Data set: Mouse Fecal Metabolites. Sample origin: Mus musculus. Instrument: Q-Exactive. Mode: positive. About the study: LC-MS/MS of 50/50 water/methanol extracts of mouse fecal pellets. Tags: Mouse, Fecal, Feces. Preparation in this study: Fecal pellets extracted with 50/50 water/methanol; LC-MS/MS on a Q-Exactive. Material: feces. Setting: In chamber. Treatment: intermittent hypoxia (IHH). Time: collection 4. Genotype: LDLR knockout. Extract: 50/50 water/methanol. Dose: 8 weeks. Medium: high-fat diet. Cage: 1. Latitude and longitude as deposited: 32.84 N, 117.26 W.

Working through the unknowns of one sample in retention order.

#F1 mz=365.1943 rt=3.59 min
81.0700 23 (C6H9+)
95.0856 37 (C7H11+)
107.0857 26 (C8H11+)
109.1026 22
121.1013 28 (C9H13+)
126.0222 100
131.0857 18 (C10H11+)
133.1014 20 (C10H13+)
145.1013 19 (C11H13+)
159.1169 35 (C12H15+)
167.1068 26 (C10H15O2+ (loss of C10H14O4))
240.1958 25
255.1745 22 (C18H23O+ (loss of C2H6O5))
267.1740 43 (C19H23O+ (loss of CH6O5))
273.1846 55 (C18H25O2+ (loss of C2H4O4))
283.1686 34 (C19H23O2+ (loss of CH6O4))
285.1844 100 (C19H25O2+ (loss of CH4O4))
301.1791 44 (C19H25O3+ (loss of CH2O2 + H2O))
303.1948 45 (C19H27O3+ (loss of CH2O3))
319.1906 68 (C19H27O4+ (loss of CH2O2))
320.1928 20
329.1802 21
330.1729 96
331.1909 26
347.1914 26
348.1842 46
349.1996 20
365.1951 39 (precursor)
Which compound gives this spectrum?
Best ion formula, uncertain: C20H29O6+. Estimated probability 0.58.

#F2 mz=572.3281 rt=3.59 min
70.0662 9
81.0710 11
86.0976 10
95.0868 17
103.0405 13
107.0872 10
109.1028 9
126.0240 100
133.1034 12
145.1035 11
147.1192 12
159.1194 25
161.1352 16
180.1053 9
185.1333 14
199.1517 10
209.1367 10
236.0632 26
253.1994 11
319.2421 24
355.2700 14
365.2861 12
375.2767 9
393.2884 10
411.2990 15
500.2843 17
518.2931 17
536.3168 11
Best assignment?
C29H50NO8S+; most likely C29H49NO8S as [M+H]+. No structure assigned.

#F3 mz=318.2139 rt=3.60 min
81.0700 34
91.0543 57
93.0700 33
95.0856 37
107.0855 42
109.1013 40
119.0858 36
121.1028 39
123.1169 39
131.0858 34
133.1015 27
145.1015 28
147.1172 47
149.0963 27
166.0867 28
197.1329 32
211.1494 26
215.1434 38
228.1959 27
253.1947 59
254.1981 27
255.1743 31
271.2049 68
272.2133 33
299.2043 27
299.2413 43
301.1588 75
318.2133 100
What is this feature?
Composition C20H29O3+; not identified further. The selected precursor is its M+1 isotope peak. Estimated probability 0.93.

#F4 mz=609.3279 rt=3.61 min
124.0759 11 (C7H10NO+)
164.0706 2
180.1020 100 (C10H14NO2+)
181.1054 10
182.0815 2
287.1384 2
301.1543 1
303.1695 40 (C17H23N2O3+)
304.1728 7
317.1490 3
478.2633 1
484.2443 2
Identity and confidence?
Best ion formula, uncertain: C33H45N4O7+. Class: Tetrapyrroles and derivatives. Estimated probability 0.87.

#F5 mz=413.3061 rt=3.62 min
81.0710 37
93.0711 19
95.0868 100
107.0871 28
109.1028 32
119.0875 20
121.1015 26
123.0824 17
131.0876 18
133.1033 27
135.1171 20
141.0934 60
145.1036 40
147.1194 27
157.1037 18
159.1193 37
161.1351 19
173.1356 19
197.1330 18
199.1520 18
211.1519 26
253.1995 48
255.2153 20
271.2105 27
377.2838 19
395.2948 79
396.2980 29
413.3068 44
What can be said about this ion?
Composition C27H41O3+; not identified further. This scan alone may not settle the call. Some main peaks are unassigned, so the spectrum may be mixed.

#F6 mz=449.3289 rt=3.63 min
81.0700 26 (C6H9+)
93.0710 14 (C7H9+)
95.0856 27 (C7H11+)
99.0805 17 (C6H11O+)
105.0701 14 (C8H9+)
107.0857 25 (C8H11+)
109.1013 21 (C8H13+)
121.1028 21
126.0221 30
133.1032 16
145.1013 21 (C11H13+)
147.1190 22
148.0041 100
157.1033 14
159.1191 21
161.1350 21
175.1485 17 (C13H19+)
180.1021 16
201.1642 27 (C15H21+)
211.1485 30 (C16H19+)
253.1947 33
255.2114 16 (C19H27+ (loss of C8H18O5))
271.2052 45 (C19H27O+ (loss of C8H18O4))
283.2410 22 (C21H31+ (loss of C6H14O5))
325.2517 20
395.2950 48 (C27H39O2+ (loss of 3 H2O))
396.2976 16
413.3048 31 (C27H41O3+ (loss of 2 H2O))
What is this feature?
Best ion formula, uncertain: C27H45O5+. Estimated probability 0.72.

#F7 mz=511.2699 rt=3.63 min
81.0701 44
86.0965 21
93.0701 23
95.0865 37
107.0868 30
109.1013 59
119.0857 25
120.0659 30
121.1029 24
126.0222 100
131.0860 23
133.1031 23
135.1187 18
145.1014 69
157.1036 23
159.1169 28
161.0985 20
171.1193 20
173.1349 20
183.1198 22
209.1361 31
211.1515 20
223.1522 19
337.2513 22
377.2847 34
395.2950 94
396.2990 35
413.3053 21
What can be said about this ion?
By mass alone: 159.1169 C12H15+, 145.1014 C11H13+, 131.0860 C10H11+, 120.0659 C4H10NO3+, 119.0857 C9H11+, 109.1013 C8H13+, 95.0865 C7H11+, 93.0701 C7H9+, 86.0965 C5H12N+, 81.0701 C6H9+. Often a marker: 86.0965 (leucine or isoleucine immonium); isomers are possible. No formula scored well. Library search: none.

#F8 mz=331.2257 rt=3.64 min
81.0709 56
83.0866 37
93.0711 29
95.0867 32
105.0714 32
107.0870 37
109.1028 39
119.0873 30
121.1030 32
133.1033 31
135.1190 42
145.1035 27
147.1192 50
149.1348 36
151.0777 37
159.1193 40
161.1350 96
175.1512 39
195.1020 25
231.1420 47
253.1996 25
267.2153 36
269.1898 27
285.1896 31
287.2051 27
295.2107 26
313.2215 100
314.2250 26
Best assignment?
By mass alone: 83.0866 C6H11+, 81.0709 C6H9+. No formula scored well. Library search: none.

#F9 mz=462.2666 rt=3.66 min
81.0701 13 (C6H9+)
95.0855 11 (C7H11+)
105.0699 10 (C8H9+)
107.0857 15 (C8H11+)
119.0856 10 (C9H11+)
121.1013 11 (C9H13+)
126.0222 100 (C2H8NO3S+)
133.1014 13 (C10H13+)
135.1171 10 (C10H15+)
145.1014 13 (C11H13+)
147.1169 12 (C11H15+)
157.1014 10 (C12H13+)
159.1168 20 (C12H15+)
161.1326 13 (C12H17+)
185.1328 14 (C14H17+)
199.1485 21 (C15H19+)
201.1640 11 (C15H21+)
208.0640 29 (C7H14NO4S+)
209.1328 28 (C16H17+)
211.1489 10 (C16H19+)
213.1638 15 (C16H21+)
227.1433 27 (C16H19O+)
227.1788 13 (C17H23+)
319.2417 33 (C24H31+ (loss of C2H9NO4S))
320.2451 9
337.2522 53 (C24H33O+ (loss of C2H7NO3S))
338.2555 18
462.2676 50 (precursor)
What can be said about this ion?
Best ion formula, uncertain: C26H40NO4S+. Estimated probability 0.64.

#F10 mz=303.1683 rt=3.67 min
81.0700 2
95.0857 2
96.0808 1
107.0492 8 (C7H7O+ (loss of C10H16N2O2))
109.1026 1
120.0811 2
124.0759 22 (C7H10NO+ (loss of C10H13NO2))
125.0808 2
126.0917 3
137.0599 3
138.0915 3
141.0566 1
147.1192 1
164.0729 5
167.0362 2
179.0970 2
180.1021 100 (C10H14NO2+ (loss of C7H9NO))
181.0505 1
181.1055 11
182.0818 2
239.1828 1
243.1523 1
257.1900 2
287.2044 1
303.1715 3 (precursor)
Identity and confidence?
C17H23N2O3+; most likely C17H22N2O3 as [M+H]+. No structure assigned. Estimated probability 0.72.

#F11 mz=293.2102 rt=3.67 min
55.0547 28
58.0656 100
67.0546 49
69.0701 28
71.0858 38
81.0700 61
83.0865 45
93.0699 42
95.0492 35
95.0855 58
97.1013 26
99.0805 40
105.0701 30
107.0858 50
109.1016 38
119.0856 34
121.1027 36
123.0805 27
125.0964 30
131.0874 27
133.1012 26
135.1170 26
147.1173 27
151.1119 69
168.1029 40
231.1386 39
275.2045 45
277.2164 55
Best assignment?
By mass alone: 147.1173 C11H15+, 135.1170 C10H15+, 133.1012 C10H13+, 119.0856 C9H11+, 109.1016 C8H13+, 107.0858 C8H11+, 105.0701 C8H9+, 97.1013 C7H13+, 95.0855 C7H11+, 93.0699 C7H9+, 83.0865 C6H11+, 81.0700 C6H9+, 71.0858 C5H11+, 69.0701 C5H9+, 67.0546 C5H7+, 58.0656 C3H8N+, 55.0547 C4H7+. No formula scored well. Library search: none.

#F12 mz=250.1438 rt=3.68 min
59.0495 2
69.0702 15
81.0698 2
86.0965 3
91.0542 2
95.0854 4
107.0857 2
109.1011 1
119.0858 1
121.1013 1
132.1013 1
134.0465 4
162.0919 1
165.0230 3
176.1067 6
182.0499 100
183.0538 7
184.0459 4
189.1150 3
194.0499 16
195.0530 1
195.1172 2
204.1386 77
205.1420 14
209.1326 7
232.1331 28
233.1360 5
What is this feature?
Composition C14H20NO3+; not identified further.

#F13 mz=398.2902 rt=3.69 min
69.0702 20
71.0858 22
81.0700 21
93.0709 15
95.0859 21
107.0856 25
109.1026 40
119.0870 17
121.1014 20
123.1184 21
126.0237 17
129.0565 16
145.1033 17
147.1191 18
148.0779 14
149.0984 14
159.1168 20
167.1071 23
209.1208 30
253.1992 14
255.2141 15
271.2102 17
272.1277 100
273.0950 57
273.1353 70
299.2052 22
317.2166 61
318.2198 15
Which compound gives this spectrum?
Best ion formula, uncertain: C22H40NO5+. This scan alone may not settle the call.

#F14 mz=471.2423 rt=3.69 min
81.0701 25 (C6H9+)
93.0709 17 (C7H9+)
95.0855 26 (C7H11+)
105.0700 25 (C8H9+)
107.0856 25 (C8H11+)
109.1013 23 (C8H13+)
119.0859 21 (C9H11+)
121.1013 24 (C9H13+)
131.0857 13 (C10H11+)
133.1014 30 (C10H13+)
135.1170 21 (C10H15+)
145.1016 26 (C11H13+)
147.1170 30 (C11H15+)
159.1169 35 (C12H15+)
161.1326 21 (C12H17+)
173.1352 21 (C10H21S+)
185.1327 12 (C14H17+)
199.1486 19 (C15H19+)
213.1640 22 (C16H21+)
227.1798 14 (C17H23+)
301.1536 38
302.1583 16
319.2422 15
337.2521 37
338.2559 12
355.2632 100
356.2664 32
373.2747 16 (C24H37O3+ (loss of H2O4S))
Which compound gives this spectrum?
Best ion formula, uncertain: C24H39O7S+. Class: Steroids and steroid derivatives. Estimated probability 0.74.

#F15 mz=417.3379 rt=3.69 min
67.0551 30 (C5H7+)
69.0708 31 (C5H9+)
81.0701 85 (C6H9+)
95.0855 66 (C7H11+)
99.0805 74 (C6H11O+)
105.0710 26 (C8H9+)
107.0855 47 (C8H11+)
109.1015 50 (C8H13+)
119.0869 27
121.1025 33
126.0223 44
127.1119 33 (C8H15O+)
133.1029 30
135.1187 29
145.1019 37 (C11H13+)
147.1189 32
149.1328 34 (C11H17+)
159.1172 35 (C12H15+)
167.0702 44 (C9H11O3+)
181.0522 25
191.1096 34
255.2105 43 (C19H27+ (loss of C8H18O3))
271.2046 33 (C19H27O+ (loss of C8H18O2))
294.1402 30
382.2186 28
399.3324 31
401.3038 48 (C26H41O3+ (loss of CH4))
417.3362 100 (precursor)
What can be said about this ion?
C27H45O3+; most likely C27H44O3 as [M+H]+. No structure assigned. Class: Steroids and steroid derivatives. Estimated probability 0.71.

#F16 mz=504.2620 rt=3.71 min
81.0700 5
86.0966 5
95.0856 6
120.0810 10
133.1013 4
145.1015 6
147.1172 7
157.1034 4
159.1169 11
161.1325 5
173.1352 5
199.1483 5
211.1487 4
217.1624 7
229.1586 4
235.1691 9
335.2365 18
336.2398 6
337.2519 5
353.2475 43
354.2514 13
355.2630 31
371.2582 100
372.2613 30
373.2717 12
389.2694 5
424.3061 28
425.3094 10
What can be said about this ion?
Composition C24H42NO8S+; not identified further. This scan alone may not settle the call.

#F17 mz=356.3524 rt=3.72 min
55.0547 1 (C4H7+)
58.0656 1 (C3H8N+)
69.0702 1 (C5H9+)
81.0700 1 (C6H9+)
83.0856 1 (C6H11+)
93.0699 1 (C7H9+)
95.0855 2 (C7H11+)
97.1012 1 (C7H13+)
105.0699 1 (C8H9+)
107.0856 1 (C8H11+)
109.1011 1 (C8H13+)
119.0857 1 (C9H11+)
121.1012 1 (C9H13+)
131.0856 1
133.1014 1 (C10H13+)
145.1013 1
147.1171 1 (C11H15+)
159.1169 1
161.1325 1 (C12H17+ (loss of C10H29NO2))
173.1329 1
184.2060 1 (C12H26N+ (loss of C10H20O2))
199.1484 1
200.2011 4 (C12H26NO+ (loss of C10H20O))
201.2076 1
202.2169 3 (C12H28NO+ (loss of C10H18O))
213.1672 1
214.1677 1
356.3522 100 (precursor)
Which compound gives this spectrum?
Best ion formula, uncertain: C22H46NO2+. Estimated probability 0.71.

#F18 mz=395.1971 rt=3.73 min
67.0543 1
81.0700 3
95.0854 3
105.0697 1
107.0492 5 (C7H7O+)
107.0856 2
109.1012 2
119.0857 2
120.0811 7 (C8H10N+)
121.1012 2
124.0759 15 (C7H10NO+)
133.1013 2
145.1014 3
147.1174 2
157.1010 1
198.0919 5 (C13H12NO+ (loss of C10H15NO3))
212.1071 5 (C14H14NO+ (loss of C9H13NO3))
226.1228 7 (C15H16NO+ (loss of C8H11NO3))
254.1176 3
269.1899 2
270.1126 5 (C16H16NO3+ (loss of C7H11NO))
271.1199 100 (C16H17NO3+•)
272.1268 75 (C16H18NO3+ (loss of C7H9NO))
273.1308 12
333.2036 2
355.2632 1
379.3003 1
395.1969 42 (precursor)
Identity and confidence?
Best ion formula, uncertain: C23H27N2O4+. Estimated probability 0.59.

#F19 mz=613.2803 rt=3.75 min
126.0221 43 (C2H8NO3S+)
159.1167 6 (C12H15+)
180.1020 100 (C10H14NO2+)
181.1054 28
185.1326 4
199.1483 8 (C15H19+)
206.0484 4 (C7H12NO4S+)
208.0638 11 (C7H14NO4S+)
209.1326 14
213.1637 7 (C16H21+)
227.1432 14 (C16H19O+)
227.1783 5 (C17H23+)
241.1947 4 (C18H25+)
303.1698 4 (C17H23N2O3+)
304.1729 5 (C18H26NOS+)
305.1852 4 (C17H25N2O3+)
319.2416 20
320.2453 6
337.2520 43
338.2553 12
462.2675 76 (C22H40NO9+ (loss of C4H9NOS2))
463.2711 27
464.2684 5 (C22H42NO7S+ (loss of C4H7NO3S))
480.2784 26 (C22H42NO10+ (loss of C4H7NS2))
481.2813 9
498.2890 14 (C23H48NO6S2+ (loss of C3HNO4))
499.2924 5
516.2997 5 (C26H46NO7S+ (loss of H3NO3S))
What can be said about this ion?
[M+NH4]+ of C26H45NO10S2; a weak lead is 3-Sulfocholyltaurine, CC(CCC(=O)NCCS(=O)(=O)O)C1CCC2C3C(O)CC4CC(OS(=O)(=O)O)CCC4(C)C3CC(O)C12C or something close to it. Estimated probability 0.52.
Ranked candidates for C26H45NO10S2 [M+NH4]+: 3-Sulfocholyltaurine, CC(CCC(=O)NCCS(=O)(=O)O)C1CCC2C3C(O)CC4CC(OS(=O)(=O)O)CCC4(C)C3CC(O)C12C (27%); CC(CCC(=O)NCCS(=O)(=O)O)C1CCC2C3C(OS(=O)(=O)O)CC4CC(O)CCC4(C)C3CC(O)C12C (14%); CC(CCC(=O)NCCS(=O)(=O)O)C1CCC2C3C(O)CC4CC(O)CCC4(C)C3CC(OS(=O)(=O)O)C12C (in silico) (3%); not listed (56%)
